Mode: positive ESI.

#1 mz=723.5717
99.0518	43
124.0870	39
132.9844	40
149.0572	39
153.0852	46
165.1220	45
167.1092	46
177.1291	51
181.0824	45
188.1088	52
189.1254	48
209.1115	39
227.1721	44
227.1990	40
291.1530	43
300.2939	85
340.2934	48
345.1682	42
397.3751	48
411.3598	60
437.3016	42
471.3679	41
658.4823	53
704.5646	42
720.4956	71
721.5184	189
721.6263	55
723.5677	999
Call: By mass alone: 165.1220 C6H17N2O3+. Elutes at 10.8 min.

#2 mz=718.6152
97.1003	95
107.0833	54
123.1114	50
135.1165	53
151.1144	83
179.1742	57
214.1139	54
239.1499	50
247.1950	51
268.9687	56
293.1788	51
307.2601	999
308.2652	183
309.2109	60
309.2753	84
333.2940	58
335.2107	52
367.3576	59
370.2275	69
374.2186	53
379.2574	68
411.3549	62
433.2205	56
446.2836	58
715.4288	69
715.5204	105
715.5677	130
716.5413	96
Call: By mass alone: 135.1165 C10H15+, 97.1003 C7H13+. Elutes at 10.8 min.

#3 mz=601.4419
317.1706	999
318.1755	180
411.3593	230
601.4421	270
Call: Ion formula probably C37H61O6+. A better scan would help confirm this. Some main peaks are unassigned, so the spectrum may be mixed. Elutes at 10.9 min.

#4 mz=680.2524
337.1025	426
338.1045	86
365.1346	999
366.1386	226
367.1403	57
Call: Tentative formulas, best first: C30H43NNaO15+ 0.17. Elutes at 10.9 min.

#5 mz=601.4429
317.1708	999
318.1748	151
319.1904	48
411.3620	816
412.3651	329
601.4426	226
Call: Ion formula probably C37H61O6+. A better scan would help confirm this. Some main peaks are unassigned, so the spectrum may be mixed. Elutes at 10.9 min.

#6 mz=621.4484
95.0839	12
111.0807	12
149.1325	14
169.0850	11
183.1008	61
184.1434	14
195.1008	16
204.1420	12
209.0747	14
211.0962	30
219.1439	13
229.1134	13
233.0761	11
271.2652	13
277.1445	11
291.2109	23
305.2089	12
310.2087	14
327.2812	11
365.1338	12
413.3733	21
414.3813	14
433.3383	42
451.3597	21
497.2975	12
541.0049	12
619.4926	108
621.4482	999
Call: Ion formula probably C38H62NaO5+. This ion alone may not settle the call. Elutes at 10.9 min.

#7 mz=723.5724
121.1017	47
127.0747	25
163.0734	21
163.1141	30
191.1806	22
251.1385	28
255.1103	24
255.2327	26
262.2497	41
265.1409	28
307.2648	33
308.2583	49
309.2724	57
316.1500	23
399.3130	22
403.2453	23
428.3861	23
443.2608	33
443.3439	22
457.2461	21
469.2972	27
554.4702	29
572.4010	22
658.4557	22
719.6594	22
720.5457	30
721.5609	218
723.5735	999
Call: No annotation. Elutes at 11.0 min.

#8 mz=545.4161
105.0711	47
128.1075	44
155.0683	41	C6H12NaO3+
159.1152	41
167.1423	45	C11H19O+
195.1238	42
199.1684	46	C12H23O2+
211.1453	47
233.0801	93
233.1140	999	C12H18NaO3+
234.1131	134
261.1470	237	C16H21O3+
337.1027	116
338.1105	41
357.2694	41
545.4155	443
Call: Likely formula C32H58O5 ([M+Na]+, ion C32H58NaO5+). A better scan would help confirm this. Elutes at 11.0 min.

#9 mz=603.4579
108.0822	48
117.0910	107	C6H13O2+
177.1617	45
187.1055	44
219.2091	56	C16H27+
227.2020	321
228.2029	57
283.2658	66
297.2738	52
303.1860	47
317.1703	396	C17H26NaO4+
318.1728	96
319.1866	999	C17H28NaO4+
320.1908	74
332.2103	53
345.1938	47
365.1343	168
389.2495	100
412.3646	56
447.2893	87
467.2938	47
469.3149	48
487.3355	52	C28H48NaO5+
503.3107	52
505.3385	127
563.3885	57
601.4395	274
603.4586	381	precursor
Call: Ion formula probably C35H64NaO6+. Elutes at 11.0 min.
Structure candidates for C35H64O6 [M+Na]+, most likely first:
  Giganin, CCCCCCCCCCCCCCC(O)C(O)CCC=CCCC(O)CCCCCC(O)CC1=CC(C)OC1=O, p=0.10
  Murisolin, CCCCCCCCCCCCC(O)C1CCC(C(O)CCCCCCCCCCC(O)CC2=CC(C)OC2=O)O1, p=0.05
  CCCCCCCCCCCCCCC(O)C1CC(O)C(CCCCCCCCCC(O)CC2=CC(C)OC2=O)O1, p=0.04
  Corossoline, CCCCCCCCCCCCC(O)C1CCC(C(O)CCCCC(O)CCCCCCCC2=CC(C)OC2=O)O1, p=0.04
  Longifolicin, CCCCCCCCCCCCCCC(O)C1CCC(C(O)CCC(O)CCCCCCCC2=CC(C)OC2=O)O1, p=0.03
  something else, p=0.74

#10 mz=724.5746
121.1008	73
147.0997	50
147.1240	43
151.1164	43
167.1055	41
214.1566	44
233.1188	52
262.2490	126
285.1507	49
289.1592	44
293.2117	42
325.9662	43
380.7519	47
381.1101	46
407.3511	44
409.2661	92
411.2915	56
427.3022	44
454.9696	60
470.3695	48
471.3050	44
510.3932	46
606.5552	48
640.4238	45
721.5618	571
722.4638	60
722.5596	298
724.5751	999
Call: By mass alone: 147.1240 C5H15N4O+, 121.1008 C9H13+. Elutes at 11.1 min.

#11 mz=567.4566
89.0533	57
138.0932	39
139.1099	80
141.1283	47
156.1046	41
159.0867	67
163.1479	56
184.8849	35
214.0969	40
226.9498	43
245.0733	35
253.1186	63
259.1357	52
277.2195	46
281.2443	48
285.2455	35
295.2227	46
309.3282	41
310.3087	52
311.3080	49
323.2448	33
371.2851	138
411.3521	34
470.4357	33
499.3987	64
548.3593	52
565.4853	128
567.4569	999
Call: By mass alone: 163.1479 C12H19+. Elutes at 11.1 min.

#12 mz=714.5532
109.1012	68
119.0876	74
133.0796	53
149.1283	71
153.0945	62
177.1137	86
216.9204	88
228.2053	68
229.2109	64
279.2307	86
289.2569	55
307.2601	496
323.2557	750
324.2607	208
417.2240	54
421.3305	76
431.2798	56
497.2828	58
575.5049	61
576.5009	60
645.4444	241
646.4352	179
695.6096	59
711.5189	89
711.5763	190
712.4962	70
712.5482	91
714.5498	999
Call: By mass alone: 149.1283 C6H17N2O2+, 109.1012 C8H13+. Elutes at 11.1 min.

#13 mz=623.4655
109.0989	59
145.1048	90
147.1172	66	C11H15+
157.1006	43	C12H13+
175.1354	41
209.1182	52
211.0931	999	C9H16NaO4+
211.1340	47
212.0959	146
227.2019	73
313.1938	40	C24H25+
331.2061	44	C24H27O+
341.2015	107
387.2404	42
389.2520	46
395.3675	201	C29H47+
396.3746	109	C29H48+•
397.3599	58
496.3336	68
505.3297	46
506.3452	53
563.3788	61
620.4590	42
620.4883	55
621.4119	98
621.4525	137
621.5020	200
623.4623	491	precursor
Call: Ion formula probably C38H64NaO5+. Elutes at 11.1 min.

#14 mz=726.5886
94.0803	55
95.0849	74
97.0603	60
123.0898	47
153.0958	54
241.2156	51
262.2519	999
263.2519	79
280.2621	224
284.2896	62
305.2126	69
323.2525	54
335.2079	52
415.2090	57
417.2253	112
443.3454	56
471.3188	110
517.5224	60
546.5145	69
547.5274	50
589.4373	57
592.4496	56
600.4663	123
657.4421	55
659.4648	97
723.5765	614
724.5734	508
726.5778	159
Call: Ion formula C42H80NO8+; adduct and structure open. A better scan would help confirm this. Elutes at 11.3 min.

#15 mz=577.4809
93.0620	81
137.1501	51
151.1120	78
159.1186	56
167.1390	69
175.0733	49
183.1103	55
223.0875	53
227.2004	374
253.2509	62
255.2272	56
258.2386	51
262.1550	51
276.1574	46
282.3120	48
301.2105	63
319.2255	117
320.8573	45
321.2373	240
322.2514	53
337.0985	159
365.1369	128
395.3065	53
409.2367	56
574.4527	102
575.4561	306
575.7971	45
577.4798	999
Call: Ion formula probably C36H65O5+. Elutes at 11.3 min.

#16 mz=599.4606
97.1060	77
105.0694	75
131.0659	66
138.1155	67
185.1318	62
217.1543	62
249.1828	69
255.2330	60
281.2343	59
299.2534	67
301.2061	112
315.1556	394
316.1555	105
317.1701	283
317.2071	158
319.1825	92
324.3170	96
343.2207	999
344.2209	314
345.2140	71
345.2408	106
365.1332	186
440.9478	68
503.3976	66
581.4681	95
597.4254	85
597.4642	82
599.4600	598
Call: Ion formula probably C36H64NaO5+. This ion alone may not settle the call. Some main peaks are unassigned, so the spectrum may be mixed. Elutes at 11.3 min.

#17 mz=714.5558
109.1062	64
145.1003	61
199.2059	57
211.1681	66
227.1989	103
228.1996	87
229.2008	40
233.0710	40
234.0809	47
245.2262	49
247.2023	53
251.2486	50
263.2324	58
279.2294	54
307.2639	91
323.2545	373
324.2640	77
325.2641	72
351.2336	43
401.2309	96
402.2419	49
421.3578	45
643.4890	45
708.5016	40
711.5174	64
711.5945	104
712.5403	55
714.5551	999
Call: By mass alone: 145.1003 C11H13+. Elutes at 11.3 min.

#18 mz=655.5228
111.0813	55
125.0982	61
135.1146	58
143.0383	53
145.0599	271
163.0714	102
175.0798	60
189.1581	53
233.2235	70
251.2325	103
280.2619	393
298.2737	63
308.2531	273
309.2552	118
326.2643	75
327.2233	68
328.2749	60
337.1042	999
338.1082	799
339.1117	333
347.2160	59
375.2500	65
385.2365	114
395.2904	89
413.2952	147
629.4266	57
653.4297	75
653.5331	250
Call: Ion formula probably C37H71N2O7+. Elutes at 11.3 min.

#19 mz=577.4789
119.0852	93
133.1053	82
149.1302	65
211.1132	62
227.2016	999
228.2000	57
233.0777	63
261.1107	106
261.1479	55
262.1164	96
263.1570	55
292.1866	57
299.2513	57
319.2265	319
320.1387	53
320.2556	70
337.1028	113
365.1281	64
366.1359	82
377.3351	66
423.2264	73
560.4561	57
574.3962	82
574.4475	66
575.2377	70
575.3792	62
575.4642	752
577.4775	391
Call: Ion formula probably C36H65O5+. A better scan would help confirm this. Elutes at 11.4 min.

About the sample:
Organism or sample type: Homo sapiens
Acquired on: maXis
Study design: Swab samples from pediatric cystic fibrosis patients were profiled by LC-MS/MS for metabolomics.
Clinical group: pediatric cystic fibrosis
Method: maXis LC-MS/MS
Study: Pediatric CF samples
